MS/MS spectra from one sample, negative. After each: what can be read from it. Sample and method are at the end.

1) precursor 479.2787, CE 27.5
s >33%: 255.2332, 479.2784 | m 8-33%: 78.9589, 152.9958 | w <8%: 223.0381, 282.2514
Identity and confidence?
Tentatively the lipid PA 20:0 (C23H45O8P, [M-H]-).
Assigned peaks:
- m/z 78.9589 O3P-
- m/z 152.9958 C3H6O5P-
- m/z 223.0381 C7H12O6P-
- m/z 255.2332 C16H31O2-
- m/z 479.2784 precursor

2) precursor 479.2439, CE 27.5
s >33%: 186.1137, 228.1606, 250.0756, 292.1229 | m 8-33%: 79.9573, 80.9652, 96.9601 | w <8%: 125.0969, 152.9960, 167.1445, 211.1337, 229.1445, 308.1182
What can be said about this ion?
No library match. Formula candidates: C21H39N2O8S- (97% of fragment height).

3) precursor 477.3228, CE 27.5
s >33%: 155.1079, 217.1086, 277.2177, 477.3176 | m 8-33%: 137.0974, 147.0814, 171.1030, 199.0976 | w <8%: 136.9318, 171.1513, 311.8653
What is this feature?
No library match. Formula candidates: C28H45O6- (86% of fragment height). Top candidate: [M-H]- of C28H46O6. Assuming C28H45O6-: peaks explained: 277.2177 C18H29O2-, 217.1086 C10H17O5-, 199.0976 C10H15O4-, 171.1030 C9H15O3-, 155.1079 C9H15O2-, 147.0814 C10H11O-, 137.0974 C9H13O-.

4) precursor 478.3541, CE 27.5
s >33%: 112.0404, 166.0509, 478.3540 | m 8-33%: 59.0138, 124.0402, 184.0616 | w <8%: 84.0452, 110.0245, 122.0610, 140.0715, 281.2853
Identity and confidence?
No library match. No formula scored well. Low-mass fragments fit 124.0402 C6H6NO2-, 112.0404 C5H6NO2-, 59.0138 C2H3O2-.

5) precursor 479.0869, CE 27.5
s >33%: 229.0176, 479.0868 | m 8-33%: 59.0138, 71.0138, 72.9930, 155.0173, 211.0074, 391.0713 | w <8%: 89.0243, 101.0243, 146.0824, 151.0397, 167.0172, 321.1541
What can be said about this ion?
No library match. No formula scored well. Low-mass fragments fit 146.0824 C6H12NO3-, 101.0243 C4H5O3-, 72.9930 C2HO3-, 71.0138 C3H3O2-, 59.0138 C2H3O2-.

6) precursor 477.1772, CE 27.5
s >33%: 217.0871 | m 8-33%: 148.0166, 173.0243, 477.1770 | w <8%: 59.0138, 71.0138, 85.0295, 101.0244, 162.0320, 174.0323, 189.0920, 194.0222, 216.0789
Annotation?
C24H29O10-; most likely C24H30O10 as [M-H]-. No structure assigned.
Assigned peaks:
- m/z 71.0138 C3H3O2-
- m/z 101.0244 C4H5O3-
- m/z 217.0871 C13H13O3-
- m/z 477.1770 precursor

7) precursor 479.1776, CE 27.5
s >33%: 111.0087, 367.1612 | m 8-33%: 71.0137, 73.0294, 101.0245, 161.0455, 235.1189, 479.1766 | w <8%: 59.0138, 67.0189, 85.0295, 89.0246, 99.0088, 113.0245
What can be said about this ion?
Best ion formula, uncertain: C20H31O13-.
Assigned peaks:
- m/z 59.0138 C2H3O2-
- m/z 67.0189 C4H3O-
- m/z 71.0137 C3H3O2-
- m/z 73.0294 C3H5O2-
- m/z 85.0295 C4H5O2-
- m/z 101.0245 C4H5O3-
- m/z 111.0087 C5H3O3-
- m/z 113.0245 C5H5O3-
- m/z 161.0455 C6H9O5-
- m/z 235.1189 C10H19O6-
- m/z 367.1612 C15H27O10- (loss of C5H4O3)
- m/z 479.1766 precursor

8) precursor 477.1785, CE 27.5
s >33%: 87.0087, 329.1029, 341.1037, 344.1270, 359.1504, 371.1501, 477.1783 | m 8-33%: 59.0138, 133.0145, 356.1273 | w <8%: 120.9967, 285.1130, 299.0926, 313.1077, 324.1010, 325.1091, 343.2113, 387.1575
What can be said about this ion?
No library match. Formula candidates: C23H30N2O7P- (97% of fragment height); C25H25N4O6- (92% of fragment height). Low-mass fragments fit 87.0087 C3H3O3-, 59.0138 C2H3O2-.

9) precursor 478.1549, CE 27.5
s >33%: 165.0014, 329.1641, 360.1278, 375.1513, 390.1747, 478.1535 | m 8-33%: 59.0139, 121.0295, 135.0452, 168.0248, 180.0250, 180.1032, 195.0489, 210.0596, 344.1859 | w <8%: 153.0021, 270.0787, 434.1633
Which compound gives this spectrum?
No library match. Formula candidates: C23H28NO8S- (100% of fragment height). Top candidate: [M-H]- of C23H29NO8S. Assuming C23H28NO8S-: peaks explained: 434.1633 C22H28NO6S-, 390.1747 C21H28NO4S-, 360.1278 C19H22NO4S-, 344.1859 C20H26NO4-, 210.0596 C10H12NO2S-, 195.0489 C10H11O2S-, 180.1032 C10H14NO2-, 165.0014 C8H5O2S-, 153.0021 C7H5O2S-, 135.0452 C8H7O2-, 121.0295 C7H5O2-, 59.0139 C2H3O2-.

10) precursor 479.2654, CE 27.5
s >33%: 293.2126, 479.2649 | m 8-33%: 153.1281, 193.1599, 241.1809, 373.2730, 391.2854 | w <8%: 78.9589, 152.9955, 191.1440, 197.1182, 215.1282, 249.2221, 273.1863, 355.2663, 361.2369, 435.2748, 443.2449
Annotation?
Best ion formula, uncertain: C26H39O8-.
Assigned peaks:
- m/z 153.1281 C10H17O-
- m/z 193.1599 C13H21O-
- m/z 197.1182 C11H17O3-
- m/z 215.1282 C11H19O4-
- m/z 241.1809 C14H25O3-
- m/z 249.2221 C17H29O-
- m/z 293.2126 C18H29O3- (loss of C8H10O5)
- m/z 391.2854 C24H39O4- (loss of C2O4)
- m/z 435.2748 C25H39O6- (loss of CO2)
- m/z 443.2449 C26H35O6- (loss of 2 H2O)
- m/z 479.2649 precursor

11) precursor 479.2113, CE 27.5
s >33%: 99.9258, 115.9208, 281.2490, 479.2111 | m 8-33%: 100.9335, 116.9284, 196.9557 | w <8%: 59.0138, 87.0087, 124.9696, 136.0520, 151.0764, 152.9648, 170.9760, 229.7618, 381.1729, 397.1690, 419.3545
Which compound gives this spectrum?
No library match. No formula scored well. Low-mass fragments fit 87.0087 C3H3O3-, 59.0138 C2H3O2-.

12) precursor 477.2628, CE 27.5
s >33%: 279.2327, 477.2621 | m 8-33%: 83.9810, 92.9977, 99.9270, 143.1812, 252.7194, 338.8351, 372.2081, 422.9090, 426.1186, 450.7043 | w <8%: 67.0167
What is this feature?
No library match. Formula candidates: C23H42O8P- (44% of fragment height). Top candidate: [M-H]- of C23H43O8P. Assuming C23H42O8P-: fragment formulas: 279.2327 C18H31O2-, 143.1812 C10H23-.

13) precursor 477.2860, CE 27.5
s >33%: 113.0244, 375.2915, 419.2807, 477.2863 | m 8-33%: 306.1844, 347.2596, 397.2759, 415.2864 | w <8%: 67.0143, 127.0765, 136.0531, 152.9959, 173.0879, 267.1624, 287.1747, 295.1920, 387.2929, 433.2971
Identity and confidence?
Best ion formula, uncertain: C27H41O7-.
Assigned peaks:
- m/z 113.0244 C5H5O3-
- m/z 306.1844 C18H26O4-•
- m/z 347.2596 C22H35O3- (loss of C5H6O4)
- m/z 375.2915 C24H39O3- (loss of C3H2O4)
- m/z 397.2759 C26H37O3- (loss of CH4O4)
- m/z 415.2864 C26H39O4- (loss of CH2O3)
- m/z 419.2807 C25H39O5- (loss of C2H2O2)
- m/z 433.2971 C26H41O5- (loss of CO2)
- m/z 477.2863 precursor

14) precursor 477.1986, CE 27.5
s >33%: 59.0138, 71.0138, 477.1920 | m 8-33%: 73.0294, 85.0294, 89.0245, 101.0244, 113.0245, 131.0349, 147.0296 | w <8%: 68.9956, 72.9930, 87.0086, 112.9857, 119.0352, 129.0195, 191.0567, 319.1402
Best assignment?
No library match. Formula candidates: C21H33O12- (90% of fragment height); C22H29N4O8- (90% of fragment height). Assuming C21H33O12-: fragments: 319.1402 C14H23O8-, 191.0567 C7H11O6-, 147.0296 C5H7O5-, 131.0349 C5H7O4-, 129.0195 C5H5O4-, 119.0352 C4H7O4-, 113.0245 C5H5O3-, 101.0244 C4H5O3-, 89.0245 C3H5O3-, 87.0086 C3H3O3-, 85.0294 C4H5O2-, 73.0294 C3H5O2-, 72.9930 C2HO3-, 71.0138 C3H3O2-, 59.0138 C2H3O2-.

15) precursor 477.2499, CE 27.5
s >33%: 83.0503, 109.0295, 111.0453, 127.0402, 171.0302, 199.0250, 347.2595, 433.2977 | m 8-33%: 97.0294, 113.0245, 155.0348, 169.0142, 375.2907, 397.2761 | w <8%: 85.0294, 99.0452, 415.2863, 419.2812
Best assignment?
Best ion formula, uncertain: C26H37O8-.
Assigned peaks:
- m/z 83.0503 C5H7O-
- m/z 85.0294 C4H5O2-
- m/z 97.0294 C5H5O2-
- m/z 99.0452 C5H7O2-
- m/z 109.0295 C6H5O2-
- m/z 111.0453 C6H7O2-
- m/z 113.0245 C5H5O3-
- m/z 127.0402 C6H7O3-
- m/z 155.0348 C7H7O4-
- m/z 169.0142 C7H5O5-
- m/z 171.0302 C7H7O5-
- m/z 199.0250 C8H7O6-
- m/z 347.2595 C22H35O3- (loss of C4H2O5)

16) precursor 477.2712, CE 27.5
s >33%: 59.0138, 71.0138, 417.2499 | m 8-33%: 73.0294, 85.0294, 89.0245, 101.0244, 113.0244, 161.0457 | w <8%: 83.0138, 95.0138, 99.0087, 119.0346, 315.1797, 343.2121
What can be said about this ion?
C23H41O10-; most likely C21H38O8 as [M+CH3COO]-. No structure assigned. Likely class: Prenol lipids.
Assigned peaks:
- m/z 59.0138 C2H3O2-
- m/z 71.0138 C3H3O2-
- m/z 73.0294 C3H5O2-
- m/z 85.0294 C4H5O2-
- m/z 89.0245 C3H5O3-
- m/z 99.0087 C4H3O3-
- m/z 101.0244 C4H5O3-
- m/z 113.0244 C5H5O3-
- m/z 119.0346 C4H7O4-
- m/z 161.0457 C6H9O5-
- m/z 343.2121 C18H31O6- (loss of C5H10O4)
- m/z 417.2499 C21H37O8- (loss of C2H4O2)

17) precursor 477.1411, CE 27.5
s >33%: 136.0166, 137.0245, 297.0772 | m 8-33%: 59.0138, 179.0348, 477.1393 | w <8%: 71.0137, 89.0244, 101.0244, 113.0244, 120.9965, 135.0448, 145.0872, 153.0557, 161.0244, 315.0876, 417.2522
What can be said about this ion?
C23H25O11-; most likely C23H26O11 as [M-H]-. No structure assigned.
Assigned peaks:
- m/z 59.0138 C2H3O2-
- m/z 71.0137 C3H3O2-
- m/z 89.0244 C3H5O3-
- m/z 101.0244 C4H5O3-
- m/z 135.0448 C8H7O2-
- m/z 136.0166 C7H4O3-•
- m/z 137.0245 C7H5O3-
- m/z 145.0872 C7H13O3-
- m/z 153.0557 C8H9O3-
- m/z 179.0348 C9H7O4-
- m/z 297.0772 C17H13O5- (loss of C6H12O6)
- m/z 315.0876 C17H15O6- (loss of C6H10O5)
- m/z 477.1393 precursor

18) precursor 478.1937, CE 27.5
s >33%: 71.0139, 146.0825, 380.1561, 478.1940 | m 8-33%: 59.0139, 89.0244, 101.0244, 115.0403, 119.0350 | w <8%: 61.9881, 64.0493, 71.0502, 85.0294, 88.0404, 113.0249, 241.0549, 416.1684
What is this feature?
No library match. Formula candidates: C20H32NO12- (95% of fragment height); C21H36NO7S2- (98% of fragment height). Assuming C20H32NO12-: peaks explained: 380.1561 C15H26NO10-, 146.0825 C6H12NO3-, 119.0350 C4H7O4-, 115.0403 C5H7O3-, 113.0249 C5H5O3-, 101.0244 C4H5O3-, 89.0244 C3H5O3-, 88.0404 C3H6NO2-, 85.0294 C4H5O2-, 71.0139 C3H3O2-, 59.0139 C2H3O2-.

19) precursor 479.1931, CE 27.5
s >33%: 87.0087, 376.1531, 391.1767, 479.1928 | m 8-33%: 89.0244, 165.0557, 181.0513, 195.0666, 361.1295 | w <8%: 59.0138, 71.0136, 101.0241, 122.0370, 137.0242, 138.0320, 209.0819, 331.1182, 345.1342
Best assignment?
Best ion formula, uncertain: C24H31O10-.
Assigned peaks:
- m/z 59.0138 C2H3O2-
- m/z 71.0136 C3H3O2-
- m/z 87.0087 C3H3O3-
- m/z 89.0244 C3H5O3-
- m/z 101.0241 C4H5O3-
- m/z 137.0242 C7H5O3-
- m/z 165.0557 C9H9O3-
- m/z 181.0513 C9H9O4-
- m/z 195.0666 C10H11O4-
- m/z 209.0819 C11H13O4-
- m/z 331.1182 C18H19O6- (loss of C6H12O4)
- m/z 345.1342 C19H21O6- (loss of C5H10O4)
- m/z 361.1295 C19H21O7- (loss of C5H10O3)
- m/z 376.1531 C20H24O7-•
- m/z 391.1767 C21H27O7- (loss of C3H4O3)
- m/z 479.1928 precursor

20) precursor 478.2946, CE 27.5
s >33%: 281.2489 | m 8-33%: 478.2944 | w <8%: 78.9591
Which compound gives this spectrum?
Tentatively the lipid LPE 18:1 (C23H46NO7P, [M-H]-).
Assigned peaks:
- m/z 281.2489 C18H33O2- (loss of C5H12NO5P)
- m/z 478.2944 precursor

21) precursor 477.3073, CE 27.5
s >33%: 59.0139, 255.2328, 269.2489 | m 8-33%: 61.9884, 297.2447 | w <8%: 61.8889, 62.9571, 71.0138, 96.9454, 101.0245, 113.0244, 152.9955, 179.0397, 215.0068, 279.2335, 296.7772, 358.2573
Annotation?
Best ion formula, uncertain: C24H45O9-.
Assigned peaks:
- m/z 59.0139 C2H3O2-
- m/z 71.0138 C3H3O2-
- m/z 255.2328 C16H31O2-
- m/z 269.2489 C17H33O2-
- m/z 279.2335 C18H31O2- (loss of C6H14O7)
- m/z 297.2447 C18H33O3- (loss of C6H12O6)

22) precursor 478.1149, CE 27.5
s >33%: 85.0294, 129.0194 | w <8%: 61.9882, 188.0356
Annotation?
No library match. Formula candidates: C25H20NO9- (72% of fragment height). Top candidate: [M-H]- of C25H21NO9. Assuming C25H20NO9-: peaks explained: 188.0356 C10H6NO3-, 129.0194 C5H5O4-, 85.0294 C4H5O2-.

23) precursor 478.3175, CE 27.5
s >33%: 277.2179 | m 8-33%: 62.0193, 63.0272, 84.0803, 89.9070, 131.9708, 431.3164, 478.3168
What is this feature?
Tentatively Glycolithocholic acid, CC(CCC(=O)NCC(=O)O)C1CCC2C3CCC4CC(O)CCC4(C)C3CCC12C (C26H43NO4, [M+HCOO]-). Likely class: Steroids and steroid derivatives.
Assigned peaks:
- m/z 131.9708 C3O6-•
- m/z 277.2179 C18H29O2-
- m/z 478.3168 precursor
Ranked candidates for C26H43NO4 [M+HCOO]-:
- 0.61 Glycolithocholic acid, CC(CCC(=O)NCC(=O)O)C1CCC2C3CCC4CC(O)CCC4(C)C3CCC12C
- 0.39 something else

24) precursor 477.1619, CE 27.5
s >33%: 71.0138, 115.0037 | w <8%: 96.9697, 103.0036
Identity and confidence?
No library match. Formula candidates: C24H30ClN2O4S- (100% of fragment height). Low-mass fragments fit 115.0037 C4H3O4-, 71.0138 C3H3O2-.

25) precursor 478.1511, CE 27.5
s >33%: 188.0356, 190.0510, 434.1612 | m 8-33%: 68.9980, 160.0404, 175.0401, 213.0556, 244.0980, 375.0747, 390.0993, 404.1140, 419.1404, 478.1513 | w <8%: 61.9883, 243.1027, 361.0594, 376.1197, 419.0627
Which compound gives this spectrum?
Best ion formula, uncertain: C26H24NO8-.
Assigned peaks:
- m/z 68.9980 C3HO2-
- m/z 160.0404 C9H6NO2-
- m/z 175.0401 C10H7O3-
- m/z 188.0356 C10H6NO3-
- m/z 190.0510 C10H8NO3-
- m/z 213.0556 C13H9O3-
- m/z 243.1027 C15H15O3-
- m/z 244.0980 C14H14NO3-
- m/z 375.0747 C21H13NO6-•
- m/z 376.1197 C22H18NO5- (loss of C4H6O3)
- m/z 390.0993 C22H16NO6- (loss of C4H8O2)
- m/z 404.1140 C23H18NO6- (loss of C3H6O2)
- m/z 434.1612 C25H24NO6- (loss of CO2)
- m/z 478.1513 precursor

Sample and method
Source given for the study: Coptis chinensis
MS platform: Q Exactive
Data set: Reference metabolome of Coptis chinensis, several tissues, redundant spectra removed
